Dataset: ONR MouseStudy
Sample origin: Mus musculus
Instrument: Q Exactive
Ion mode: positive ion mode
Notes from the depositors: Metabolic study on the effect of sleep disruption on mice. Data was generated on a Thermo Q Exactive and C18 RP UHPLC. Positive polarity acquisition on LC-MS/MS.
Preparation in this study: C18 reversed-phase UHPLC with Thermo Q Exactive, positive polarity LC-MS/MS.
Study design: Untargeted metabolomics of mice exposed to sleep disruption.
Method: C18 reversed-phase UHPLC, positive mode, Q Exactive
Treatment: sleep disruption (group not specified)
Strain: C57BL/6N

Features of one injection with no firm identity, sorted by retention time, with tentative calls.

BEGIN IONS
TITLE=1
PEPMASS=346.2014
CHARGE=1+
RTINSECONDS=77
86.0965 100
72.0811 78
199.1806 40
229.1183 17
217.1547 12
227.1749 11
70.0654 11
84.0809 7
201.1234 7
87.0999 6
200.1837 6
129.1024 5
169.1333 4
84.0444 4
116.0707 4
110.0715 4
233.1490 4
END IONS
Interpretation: Fragments with one fitting formula: 86.0965 C5H12N+, 84.0809 C5H10N+, 72.0811 C4H10N+, 70.0654 C4H8N+. Often a marker: 86.0965 (leucine or isoleucine immonium); isomers are possible.

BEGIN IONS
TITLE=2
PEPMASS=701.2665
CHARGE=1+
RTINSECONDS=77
138.0550 100 C7H8NO2+
168.0659 47 C8H10NO3+
318.1172 19 C13H20NO8+
126.0548 7 C6H8NO2+
140.0705 5 C7H10NO2+
503.0651 4 C14H19N2O18+ loss of C13H26O
496.4913 4
402.9260 4
END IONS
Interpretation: Ion C27H45N2O19+, likely [M+H]+ of C27H44N2O19; structure open. Likely class: Organooxygen compounds.
Structure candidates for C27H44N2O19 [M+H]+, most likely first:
CC(=O)NC1C(OC2C(COC(C)=O)OC(O)C(NC(C)=O)C2OC(C)C(=O)O)OC(CO)C(OC2OC(CO)C(O)C(O)C2O)C1O (in silico) 0.13
something else 0.87

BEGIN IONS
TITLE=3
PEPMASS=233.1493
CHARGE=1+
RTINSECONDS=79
74.0603 100 C3H8NO+ loss of C7H13NO3
132.1018 26 C6H14NO2+ loss of C4H7NO2
86.0965 19 C5H12N+ loss of C5H9NO4
187.1440 18 C9H19N2O2+ loss of CH2O2
56.0500 10 C3H6N+ loss of C7H15NO4
70.0654 9 C4H8N+ loss of C6H13NO4
233.1503 9 C10H21N2O4+ (precursor)
84.9598 5
169.1337 4
215.1393 3
58.0656 3
101.0711 3
75.0635 3
END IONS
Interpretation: Ion C10H21N2O4+, likely [M+H]+ of C10H20N2O4; structure open. Likely class: Carboxylic acids and derivatives.
Structure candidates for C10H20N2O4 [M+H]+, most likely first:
Threonylleucine, CC(C)CC(NC(=O)C(N)C(C)O)C(=O)O 0.30
Thr-Ile, CCC(C)C(NC(=O)C(N)C(C)O)C(=O)O 0.10
something else 0.60

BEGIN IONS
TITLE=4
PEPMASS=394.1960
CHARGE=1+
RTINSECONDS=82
120.0807 100 C8H10N+
72.0811 67 C4H10N+
219.1492 42 C13H19N2O+ loss of C6H9NO5
70.0655 26 C4H8N+
84.0809 25 C5H10N+
86.0965 23 C5H12N+
129.1018 21 C6H13N2O+
74.0602 17 C3H8NO+
247.1437 16 C14H19N2O2+ loss of C5H9NO4
127.0387 13 C6H7O3+
295.1291 12 C14H19N2O5+ loss of C5H9NO
116.0704 12 C5H10NO2+
394.1968 11 C19H28N3O6+ (precursor)
130.0863 6 C6H12NO2+
119.0814 6 C4H11N2O2+
121.0840 6
230.0764 5 C8H12N3O5+ loss of C11H16O
136.0760 5 C8H10NO+
230.1126 5 C9H16N3O4+ loss of C10H12O2
128.1072 5 C7H14NO+
110.0714 5 C5H8N3+
220.1524 4
84.0444 4 C4H6NO+
275.1576 4
132.0661 4
88.0392 4
166.0862 4
130.0499 3
152.0701 3
148.0608 3
102.0547 3
86.0598 3
END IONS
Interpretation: [M+H]+ of C19H27N3O6; a weak lead is Val-Phe-Glu, CC(C)C(N)C(=O)NC(Cc1ccccc1)C(=O)NC(CCC(=O)O)C(=O)O or something close to it.
Structure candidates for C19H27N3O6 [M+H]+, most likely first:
Val-Phe-Glu, CC(C)C(N)C(=O)NC(Cc1ccccc1)C(=O)NC(CCC(=O)O)C(=O)O 0.53
something else 0.47

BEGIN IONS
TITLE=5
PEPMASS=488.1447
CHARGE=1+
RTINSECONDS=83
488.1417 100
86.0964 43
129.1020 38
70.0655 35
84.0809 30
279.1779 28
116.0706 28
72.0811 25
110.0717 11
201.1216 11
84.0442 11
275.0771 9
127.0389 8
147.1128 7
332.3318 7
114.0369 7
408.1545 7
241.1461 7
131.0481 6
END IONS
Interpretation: Fragments with one fitting formula: 147.1128 C6H15N2O2+, 116.0706 C5H10NO2+, 86.0964 C5H12N+, 84.0809 C5H10N+, 84.0442 C4H6NO+, 72.0811 C4H10N+, 70.0655 C4H8N+. Often a marker: 86.0964 (leucine or isoleucine immonium), 84.0809 (lysine or pipecolate immonium), 84.0442 (glutamate or glutamine fragment); isomers are possible.

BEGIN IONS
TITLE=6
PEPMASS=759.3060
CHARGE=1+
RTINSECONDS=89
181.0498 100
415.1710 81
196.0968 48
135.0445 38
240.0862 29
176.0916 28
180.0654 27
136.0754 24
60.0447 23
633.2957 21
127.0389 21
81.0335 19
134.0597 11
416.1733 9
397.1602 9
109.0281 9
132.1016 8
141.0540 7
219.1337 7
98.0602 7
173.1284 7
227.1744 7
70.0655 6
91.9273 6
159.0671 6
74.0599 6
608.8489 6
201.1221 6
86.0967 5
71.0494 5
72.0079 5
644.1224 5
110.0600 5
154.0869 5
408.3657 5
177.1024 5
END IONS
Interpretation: Fragments with one fitting formula: 86.0967 C5H12N+, 74.0599 C3H8NO+, 72.0079 C2H2NO2+, 71.0494 C4H7O+, 70.0655 C4H8N+, 60.0447 C2H6NO+.

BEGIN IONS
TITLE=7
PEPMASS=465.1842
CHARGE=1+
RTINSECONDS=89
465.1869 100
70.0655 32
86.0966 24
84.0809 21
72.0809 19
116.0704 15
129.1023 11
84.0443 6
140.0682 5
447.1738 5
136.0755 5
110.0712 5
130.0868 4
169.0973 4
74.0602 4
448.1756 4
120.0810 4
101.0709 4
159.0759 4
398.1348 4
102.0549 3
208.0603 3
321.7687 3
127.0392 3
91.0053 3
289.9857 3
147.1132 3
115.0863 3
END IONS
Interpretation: Tentative formulas, best first: C20H30N2NaO9+ (96% of fragment height); C22H29N2O9+ (88% of fragment height). Mass differences fit H2O to 447.1738. Fragments with one fitting formula: 159.0759 C6H11N2O3+, 130.0868 C6H12NO2+, 127.0392 C6H7O3+, 120.0810 C8H10N+, 116.0704 C5H10NO2+, 115.0863 C5H11N2O+, 102.0549 C4H8NO2+, 101.0709 C4H9N2O+, 86.0966 C5H12N+, 84.0809 C5H10N+, 84.0443 C4H6NO+, 74.0602 C3H8NO+, 72.0809 C4H10N+, 70.0655 C4H8N+. Often a marker: 86.0966 (leucine or isoleucine immonium), 84.0809 (lysine or pipecolate immonium), 84.0443 (glutamate or glutamine fragment); isomers are possible.

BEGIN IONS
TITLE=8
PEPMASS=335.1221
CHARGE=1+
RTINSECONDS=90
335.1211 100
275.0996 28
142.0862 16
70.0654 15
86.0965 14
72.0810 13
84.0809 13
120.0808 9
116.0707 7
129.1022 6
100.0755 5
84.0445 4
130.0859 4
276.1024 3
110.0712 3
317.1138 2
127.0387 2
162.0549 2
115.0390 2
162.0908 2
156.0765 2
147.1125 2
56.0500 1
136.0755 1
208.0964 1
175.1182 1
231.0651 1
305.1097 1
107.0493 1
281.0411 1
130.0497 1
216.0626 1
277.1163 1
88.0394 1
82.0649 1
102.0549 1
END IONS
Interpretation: Fragments with one fitting formula: 147.1125 C6H15N2O2+, 120.0808 C8H10N+, 116.0707 C5H10NO2+, 115.0390 C5H7O3+, 86.0965 C5H12N+, 84.0809 C5H10N+, 84.0445 C4H6NO+, 72.0810 C4H10N+, 70.0654 C4H8N+, 56.0500 C3H6N+. Often a marker: 120.0808 (phenylalanine immonium), 86.0965 (leucine or isoleucine immonium), 84.0809 (lysine or pipecolate immonium); isomers are possible.

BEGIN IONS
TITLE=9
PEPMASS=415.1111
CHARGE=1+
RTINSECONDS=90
208.0604 100 C10H10NO4+
162.0549 83 C9H8NO2+
209.0637 11
70.0655 9 C4H8N+
86.0965 9
163.0584 9
84.0809 8 C5H10N+
72.0811 7 C4H10N+
116.0706 6 C5H10NO2+
129.1019 5
END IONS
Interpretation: Tentative composition C20H19N2O8+.

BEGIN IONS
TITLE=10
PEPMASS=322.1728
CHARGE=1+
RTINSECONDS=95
322.1732 100 C14H25N3NaO4+ (precursor)
86.0965 96 C5H12N+
84.0809 67 C5H10N+
60.0561 67
225.1213 60 C9H18N2NaO3+ loss of C5H7NO
70.0654 59 C4H8N+
72.0811 43 C4H10N+
279.1345 40
138.0527 35 C5H9NNaO2+ loss of C9H16N2O2
129.1023 35 C6H13N2O+ loss of C8H12NNaO3
111.0439 30 C6H7O2+
116.0706 27 C5H10NO2+
110.0713 24 C5H8N3+
127.0864 24 C6H11N2O+ loss of C8H14NNaO3
95.0491 21 C6H7O+
156.0765 21 C6H10N3O2+ loss of C8H15NaO2
304.1280 19
130.0861 17 C6H12NO2+ loss of C8H13N2NaO2
120.0808 16 C8H10N+
264.1341 16
84.0445 14 C4H6NO+
104.0527 13
136.0757 12 C8H10NO+ loss of C6H15N2NaO3
74.0603 12 C3H8NO+
56.0500 11 C3H6N+
69.0703 11 C5H9+
263.1029 10
304.1628 7 C14H23N3NaO3+ loss of H2O
261.1238 6
278.1328 6
107.0493 6 C7H7O+
172.1154 6
58.0655 6 C3H8N+
113.0710 6 C5H9N2O+
144.0811 6 C10H10N+ loss of C4H15N2NaO4
81.0699 5 C6H9+
END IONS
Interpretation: Ion C14H25N3NaO4+, likely [M+Na]+ of C14H25N3O4; structure open. A better scan would help confirm this.

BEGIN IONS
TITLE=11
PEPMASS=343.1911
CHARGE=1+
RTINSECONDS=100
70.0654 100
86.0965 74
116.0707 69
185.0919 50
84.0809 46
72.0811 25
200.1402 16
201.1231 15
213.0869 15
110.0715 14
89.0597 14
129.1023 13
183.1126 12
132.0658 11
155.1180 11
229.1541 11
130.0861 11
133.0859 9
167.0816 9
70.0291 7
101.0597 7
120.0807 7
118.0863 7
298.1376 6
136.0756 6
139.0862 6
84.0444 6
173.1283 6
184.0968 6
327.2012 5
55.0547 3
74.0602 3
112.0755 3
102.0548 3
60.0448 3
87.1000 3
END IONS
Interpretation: Fragments with one fitting formula: 132.0658 C5H10NO3+, 120.0807 C8H10N+, 118.0863 C5H12NO2+, 116.0707 C5H10NO2+, 89.0597 C4H9O2+, 86.0965 C5H12N+, 84.0809 C5H10N+, 84.0444 C4H6NO+, 72.0811 C4H10N+, 70.0654 C4H8N+, 70.0291 C3H4NO+. Often a marker: 86.0965 (leucine or isoleucine immonium), 84.0809 (lysine or pipecolate immonium), 70.0654 (proline immonium); isomers are possible.

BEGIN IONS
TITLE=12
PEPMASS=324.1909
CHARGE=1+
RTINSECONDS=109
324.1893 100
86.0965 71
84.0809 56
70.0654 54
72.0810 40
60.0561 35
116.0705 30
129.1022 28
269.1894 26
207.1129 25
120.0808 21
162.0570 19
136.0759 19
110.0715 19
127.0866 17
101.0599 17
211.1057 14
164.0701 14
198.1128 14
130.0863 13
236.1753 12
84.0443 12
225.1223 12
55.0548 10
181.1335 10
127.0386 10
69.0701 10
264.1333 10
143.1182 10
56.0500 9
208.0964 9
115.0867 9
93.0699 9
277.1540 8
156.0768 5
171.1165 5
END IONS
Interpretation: Tentative formulas, best first: C16H26N3O4+ (87% of fragment height). Fragments with one fitting formula: 143.1182 C7H15N2O+, 120.0808 C8H10N+, 116.0705 C5H10NO2+, 115.0867 C5H11N2O+, 93.0699 C7H9+, 86.0965 C5H12N+, 84.0809 C5H10N+, 84.0443 C4H6NO+, 72.0810 C4H10N+, 70.0654 C4H8N+, 69.0701 C5H9+, 56.0500 C3H6N+, 55.0548 C4H7+. Often a marker: 120.0808 (phenylalanine immonium), 86.0965 (leucine or isoleucine immonium), 84.0809 (lysine or pipecolate immonium); isomers are possible.

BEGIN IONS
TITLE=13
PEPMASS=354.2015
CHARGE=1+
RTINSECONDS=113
354.2023 100 C15H29N3NaO5+ (precursor)
86.0965 98 C5H12N+
70.0655 90 C4H8N+
84.0810 78 C5H10N+
72.0811 52 C4H10N+
116.0706 48 C5H10NO2+
140.0342 39 C6H6NO3+
308.1956 34 C14H27N3NaO3+ loss of CH2O2
120.0809 32 C8H10N+
129.1022 30 C6H13N2O+
136.0762 24 C8H10NO+
213.1231 22 C10H17N2O3+ loss of C5H12NNaO2
84.0446 21 C4H6NO+
110.0711 21 C5H8N3+
130.0860 19 C6H12NO2+
180.0295 18 C8H6NO4+ loss of C7H23N2NaO
102.0549 16 C4H8NO2+
238.1073 13 C12H16NO4+ loss of C3H13N2NaO
69.0703 12 C5H9+
74.0603 12 C3H8NO+
56.0499 7 C3H6N+
111.0440 6 C6H7O2+
335.1052 6
236.0379 6
156.0771 6 C6H10N3O2+ loss of C9H19NaO3
148.0521 6
60.0450 6 C2H6NO+
152.1070 6 C9H14NO+
258.9923 6
173.1285 6 C8H17N2O2+ loss of C7H12NNaO3
127.0391 6 C6H7O3+
140.0694 5
336.1089 5
100.0761 5 C5H10NO+
115.0869 5 C5H11N2O+
254.1538 5
END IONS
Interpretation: Ion C15H29N3NaO5+, likely [M+Na]+ of C15H29N3O5; structure open. Another ion of the same compound would help confirm this.

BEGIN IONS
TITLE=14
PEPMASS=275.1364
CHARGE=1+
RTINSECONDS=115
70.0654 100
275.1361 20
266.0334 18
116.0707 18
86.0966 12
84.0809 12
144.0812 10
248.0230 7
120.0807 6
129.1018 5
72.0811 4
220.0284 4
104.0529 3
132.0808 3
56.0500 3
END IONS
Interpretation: Tentative formulas, best first: C8H24N2O6P+ (77% of fragment height). Fragments with one fitting formula: 120.0807 C8H10N+, 116.0707 C5H10NO2+, 86.0966 C5H12N+, 84.0809 C5H10N+, 70.0654 C4H8N+. Often a marker: 70.0654 (proline immonium); isomers are possible.

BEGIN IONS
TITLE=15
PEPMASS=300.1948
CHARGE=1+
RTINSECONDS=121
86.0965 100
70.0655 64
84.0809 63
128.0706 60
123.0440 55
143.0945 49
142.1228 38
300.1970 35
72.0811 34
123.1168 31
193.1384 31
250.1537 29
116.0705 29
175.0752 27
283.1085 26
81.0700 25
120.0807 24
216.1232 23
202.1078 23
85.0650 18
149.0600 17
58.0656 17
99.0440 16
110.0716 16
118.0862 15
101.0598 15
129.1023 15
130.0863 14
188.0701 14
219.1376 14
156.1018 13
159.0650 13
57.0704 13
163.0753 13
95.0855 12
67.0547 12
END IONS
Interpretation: Tentative formulas, best first: C19H26NO2+ (79% of fragment height). Top candidate: [M+H]+ of C19H25NO2. Assuming C19H26NO2+: peaks explained: 219.1376 C14H19O2+, 188.0701 C11H10NO2+, 175.0752 C11H11O2+, 163.0753 C10H11O2+, 156.1018 C8H14NO2+, 149.0600 C9H9O2+, 142.1228 C8H16NO+, 130.0863 C6H12NO2+, 128.0706 C6H10NO2+, 123.1168 C9H15+, 123.0440 C7H7O2+, 120.0807 C8H10N+, 118.0862 C5H12NO2+, 116.0705 C5H10NO2+, 101.0598 C5H9O2+, 99.0440 C5H7O2+, 95.0855 C7H11+, 86.0965 C5H12N+, 85.0650 C5H9O+, 84.0809 C5H10N+, 81.0700 C6H9+, 72.0811 C4H10N+, 70.0655 C4H8N+, 67.0547 C5H7+, 58.0656 C3H8N+, 57.0704 C4H9+.

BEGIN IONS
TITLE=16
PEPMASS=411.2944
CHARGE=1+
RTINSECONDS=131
70.0655 100 C4H8N+
86.0965 90 C5H12N+
116.0705 68 C5H10NO2+
72.0811 68 C4H10N+
84.0809 56 C5H10N+
114.0662 48 C4H8N3O+
109.0649 37 C7H9O+
120.0811 36 C8H10N+
95.0491 34 C6H7O+
296.1031 30
81.0701 29 C6H9+
389.0916 24
129.1019 24 C6H13N2O+
371.0783 23
110.0716 23 C5H8N3+
95.0852 21 C7H11+
375.2648 17
156.0774 17 C6H10N3O2+
109.1015 16 C8H13+
348.1358 16
107.0855 15 C8H11+
135.1172 15 C10H15+
393.2758 13
187.1459 13
279.1443 13
121.1012 12
93.0699 12 C7H9+
130.0863 12 C6H12NO2+
123.1168 8 C9H15+
303.2312 7
85.0650 7 C5H9O+
138.0919 7 C8H12NO+
166.0861 7 C9H12NO2+
393.1573 7
105.0700 7 C8H9+
119.0858 7 C9H11+
END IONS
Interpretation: Tentative composition C21H39N4O4+. Another ion of the same compound would help confirm this.
